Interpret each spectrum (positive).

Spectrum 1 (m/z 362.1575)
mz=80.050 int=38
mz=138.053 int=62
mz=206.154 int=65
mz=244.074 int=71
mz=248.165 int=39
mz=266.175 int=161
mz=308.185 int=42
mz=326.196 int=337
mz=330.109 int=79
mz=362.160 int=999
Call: Small ions: 80.050 C5H6N+. RT 5.1 min.

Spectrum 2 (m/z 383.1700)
mz=241.124 int=388
mz=259.132 int=471
mz=277.107 int=417 [C15H17O5+]
mz=286.180 int=999
mz=287.128 int=401 [C17H19O4+]
mz=301.144 int=553 [C18H21O4+]
mz=319.126 int=415
mz=319.152 int=504
mz=347.151 int=421
mz=365.162 int=770
Call: Likely formula C19H26O8 ([M+H]+, ion C19H27O8+). (p = 0.89). RT 5.1 min.

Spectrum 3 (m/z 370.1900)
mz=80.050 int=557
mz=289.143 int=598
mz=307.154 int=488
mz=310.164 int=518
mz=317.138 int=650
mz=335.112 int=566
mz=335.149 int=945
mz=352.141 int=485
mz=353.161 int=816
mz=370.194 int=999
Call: Small ions: 80.050 C5H6N+. RT 5.3 min.

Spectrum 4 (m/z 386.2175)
mz=85.065 int=280 [C5H9O+]
mz=88.039 int=862 [C3H6NO2+]
mz=95.086 int=347 [C7H11+]
mz=175.112 int=354 [C12H15O+]
mz=202.122 int=168 [C13H16NO+]
mz=203.107 int=550 [C13H15O2+]
mz=235.133 int=199 [C14H19O3+]
mz=294.170 int=192 [C16H24NO4+]
mz=351.144 int=210
mz=354.191 int=999 [C18H28NO6+]
Call: Likely formula C19H31NO7 ([M+H]+, ion C19H32NO7+). (p = 0.81). RT 5.3 min.

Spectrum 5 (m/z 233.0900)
mz=87.044 int=136 [C4H7O2+]
mz=145.101 int=15
mz=147.055 int=390 [C8H7N2O+]
mz=159.117 int=13
mz=161.071 int=54 [C9H9N2O+]
mz=173.097 int=18
mz=173.132 int=11
mz=187.112 int=14
mz=201.066 int=42 [C11H9N2O2+]
mz=233.092 int=999 [C12H13N2O3+ (precursor)]
Call: Likely formula C12H12N2O3 ([M+H]+, ion C12H13N2O3+). (p = 0.81). RT 5.3 min.

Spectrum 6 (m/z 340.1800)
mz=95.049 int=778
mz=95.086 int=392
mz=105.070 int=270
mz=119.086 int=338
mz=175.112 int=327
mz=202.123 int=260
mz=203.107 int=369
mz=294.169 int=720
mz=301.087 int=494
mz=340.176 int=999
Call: Small ions: 119.086 C9H11+, 105.070 C8H9+, 95.086 C7H11+, 95.049 C6H7O+. RT 5.4 min.

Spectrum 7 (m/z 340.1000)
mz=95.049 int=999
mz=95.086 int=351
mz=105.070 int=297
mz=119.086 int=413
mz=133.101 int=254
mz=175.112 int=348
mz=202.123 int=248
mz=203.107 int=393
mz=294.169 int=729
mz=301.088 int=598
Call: Small ions: 133.101 C10H13+, 119.086 C9H11+, 105.070 C8H9+, 95.086 C7H11+, 95.049 C6H7O+. RT 5.4 min.

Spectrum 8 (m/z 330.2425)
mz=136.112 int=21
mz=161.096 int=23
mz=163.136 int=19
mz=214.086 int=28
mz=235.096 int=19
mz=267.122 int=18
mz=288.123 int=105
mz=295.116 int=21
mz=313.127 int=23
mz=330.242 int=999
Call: Small ions: 136.112 C9H14N+. RT 5.4 min.

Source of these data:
Source given for the study: environmental samples
Acquired on: Q Exactive
Study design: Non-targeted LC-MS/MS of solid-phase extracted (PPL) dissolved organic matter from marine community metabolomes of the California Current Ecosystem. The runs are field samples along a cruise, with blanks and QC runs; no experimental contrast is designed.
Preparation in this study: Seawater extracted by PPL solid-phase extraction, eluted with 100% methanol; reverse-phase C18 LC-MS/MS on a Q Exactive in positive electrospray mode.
Sample metadata: latitude and longitude as deposited: 34.85 N, 121.57 W; extract: PPL solid-phase extraction, methanol elution; method: C18 reverse phase, positive ESI, Q Exactive; material: seawater dissolved organic matter
Dataset: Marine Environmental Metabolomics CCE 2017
